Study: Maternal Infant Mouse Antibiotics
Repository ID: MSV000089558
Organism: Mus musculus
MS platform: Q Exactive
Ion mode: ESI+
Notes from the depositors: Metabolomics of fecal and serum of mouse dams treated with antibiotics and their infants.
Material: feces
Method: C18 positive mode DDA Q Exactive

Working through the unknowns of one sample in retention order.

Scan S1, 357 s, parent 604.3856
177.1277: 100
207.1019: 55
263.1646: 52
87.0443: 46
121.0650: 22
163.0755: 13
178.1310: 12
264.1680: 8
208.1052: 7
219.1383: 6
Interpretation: Peaks explained: 207.1019 C12H15O3+, 177.1277 C12H17O+. Likely Cc1cc(CCC(=O)OCCOCCOCCOC(=O)CCc2cc(C)c(O)c(C(C)(C)C)c2)cc(C(C)(C)C)c1O (C34H50O8, [M+NH4]+). Likely class: Benzene and substituted derivatives.
Possible structures for C34H50O8 [M+NH4]+ (probability): Cc1cc(CCC(=O)OCCOCCOCCOC(=O)CCc2cc(C)c(O)c(C(C)(C)C)c2)cc(C(C)(C)C)c1O: 85%; other: 15%

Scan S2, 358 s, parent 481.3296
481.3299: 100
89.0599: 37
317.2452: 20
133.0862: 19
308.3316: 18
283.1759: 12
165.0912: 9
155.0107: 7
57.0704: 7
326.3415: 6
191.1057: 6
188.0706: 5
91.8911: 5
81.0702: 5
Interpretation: By mass alone: 165.0912 C10H13O2+, 133.0862 C6H13O3+, 89.0599 C4H9O2+, 81.0702 C6H9+, 57.0704 C4H9+.

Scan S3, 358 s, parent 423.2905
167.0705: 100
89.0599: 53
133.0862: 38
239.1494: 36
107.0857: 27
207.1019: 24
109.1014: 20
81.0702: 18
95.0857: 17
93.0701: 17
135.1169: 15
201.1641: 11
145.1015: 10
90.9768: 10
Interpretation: Peaks explained: 207.1019 C12H15O3+, 167.0705 C9H11O3+, 107.0857 C8H11+. Tentative composition C28H39O3+.

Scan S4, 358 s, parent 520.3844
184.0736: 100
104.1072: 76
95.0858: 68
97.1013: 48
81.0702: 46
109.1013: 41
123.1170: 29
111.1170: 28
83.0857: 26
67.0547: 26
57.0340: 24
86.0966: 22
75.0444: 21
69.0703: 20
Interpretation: By mass alone: 109.1013 C8H13+, 104.1072 C5H14NO+, 97.1013 C7H13+, 95.0858 C7H11+, 81.0702 C6H9+.

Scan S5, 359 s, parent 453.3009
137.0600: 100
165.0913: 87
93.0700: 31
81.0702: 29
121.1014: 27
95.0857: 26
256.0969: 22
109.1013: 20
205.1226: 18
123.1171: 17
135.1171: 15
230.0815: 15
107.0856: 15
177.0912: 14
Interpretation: Fragment formulas: 165.0913 C10H13O2+, 137.0600 C8H9O2+. Tentative composition C29H41O4+.
Possible structures for C29H40O4 [M+H]+ (probability): dihydrocelastrol, Cc1c(O)c(O)cc2c1CC=C1C2(C)CCC2(C)C3CC(C)(C(=O)O)CCC3(C)CCC12C: 48%; other: 52%

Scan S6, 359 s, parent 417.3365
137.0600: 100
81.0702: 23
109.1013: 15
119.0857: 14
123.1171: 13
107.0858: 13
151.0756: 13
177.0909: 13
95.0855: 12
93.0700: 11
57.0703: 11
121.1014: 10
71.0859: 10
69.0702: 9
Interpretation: The ion is C27H45O3+. This scan alone may not settle the call.

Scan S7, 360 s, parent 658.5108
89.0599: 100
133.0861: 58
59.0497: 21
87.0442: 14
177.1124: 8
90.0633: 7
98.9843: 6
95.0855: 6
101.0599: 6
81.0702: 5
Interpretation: Fragment formulas: 177.1124 C8H17O4+, 133.0861 C6H13O3+, 95.0855 C7H11+, 89.0599 C4H9O2+, 87.0442 C4H7O2+, 59.0497 C3H7O+. C33H72NO11+; most likely C33H68O11 as [M+NH4]+. No structure assigned.
Possible structures for C33H68O11 [M+NH4]+ (probability): C13-Alcohol-10-ethoxylate, CCCCCCCCCCCCCOCCOCCOCCOCCOCCOCCOCCOCCOCCOCCO: 22%; CCCCCCCCCCCC(C)OCCOCCOCCOCCOCCOCCOCCOCCOCCOCCO: 20%; CC(C)CCCCCCCCCCOCCOCCOCCOCCOCCOCCOCCOCCOCCOCCO: 5%; other: 53%

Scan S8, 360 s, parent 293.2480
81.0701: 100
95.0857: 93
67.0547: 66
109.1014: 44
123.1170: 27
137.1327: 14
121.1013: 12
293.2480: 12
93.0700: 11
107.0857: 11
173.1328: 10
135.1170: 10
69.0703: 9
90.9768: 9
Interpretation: Peaks explained: 95.0857 C7H11+, 81.0701 C6H9+. Tentatively the lipid FA 18:3 methyl ester (C19H32O2, [M+H]+).

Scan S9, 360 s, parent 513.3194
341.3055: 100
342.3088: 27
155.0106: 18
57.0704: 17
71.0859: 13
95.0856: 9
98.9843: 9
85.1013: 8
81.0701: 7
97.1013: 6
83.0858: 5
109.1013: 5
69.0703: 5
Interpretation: Assigned ions: 341.3055 C21H41O3+, 155.0106 C3H8O5P+. Probably LPG 18:0, C24H49O9P, as [M+H]+.

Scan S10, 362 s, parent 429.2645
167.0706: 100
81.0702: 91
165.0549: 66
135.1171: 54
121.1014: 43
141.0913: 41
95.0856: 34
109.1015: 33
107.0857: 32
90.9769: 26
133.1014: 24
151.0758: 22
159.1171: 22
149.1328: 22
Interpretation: Tentative formulas, best first: C26H37O5+, score 0.88. Under C26H37O5+: main product ions: 167.0706 C9H11O3+, 165.0549 C9H9O3+, 135.1171 C10H15+, 81.0702 C6H9+.

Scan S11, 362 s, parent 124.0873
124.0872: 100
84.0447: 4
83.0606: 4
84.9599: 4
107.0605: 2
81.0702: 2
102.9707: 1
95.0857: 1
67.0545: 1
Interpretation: Main product ions: 107.0605 C6H7N2+, 83.0606 C4H7N2+, 67.0545 C5H7+. Tentative composition C6H10N3+.

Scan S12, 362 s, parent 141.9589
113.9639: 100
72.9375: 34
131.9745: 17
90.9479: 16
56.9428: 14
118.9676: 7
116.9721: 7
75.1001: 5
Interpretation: Likely inorganic or metal-containing ion.

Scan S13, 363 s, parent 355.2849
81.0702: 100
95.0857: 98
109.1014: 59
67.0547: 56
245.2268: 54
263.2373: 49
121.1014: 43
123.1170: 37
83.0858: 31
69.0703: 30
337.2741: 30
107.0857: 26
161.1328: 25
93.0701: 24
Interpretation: Fragment formulas: 263.2373 C18H31O+, 245.2268 C18H29+, 109.1014 C8H13+, 95.0857 C7H11+, 81.0702 C6H9+, 67.0547 C5H7+. C21H39O4+; most likely C21H38O4 as [M+H]+. No structure assigned.

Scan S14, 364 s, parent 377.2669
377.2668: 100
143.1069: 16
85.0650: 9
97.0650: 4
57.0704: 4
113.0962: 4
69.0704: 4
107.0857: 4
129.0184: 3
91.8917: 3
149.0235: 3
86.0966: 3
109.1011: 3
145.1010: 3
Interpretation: By mass alone: 143.1069 C8H15O2+, 113.0962 C7H13O+, 97.0650 C6H9O+, 85.0650 C5H9O+, 57.0704 C4H9+.

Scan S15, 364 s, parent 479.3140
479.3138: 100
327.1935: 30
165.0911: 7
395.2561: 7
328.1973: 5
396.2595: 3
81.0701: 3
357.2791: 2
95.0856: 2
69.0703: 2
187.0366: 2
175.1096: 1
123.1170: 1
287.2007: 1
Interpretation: C29H44NaO4+; most likely C29H44O4 as [M+Na]+. No structure assigned. This scan alone may not settle the call.
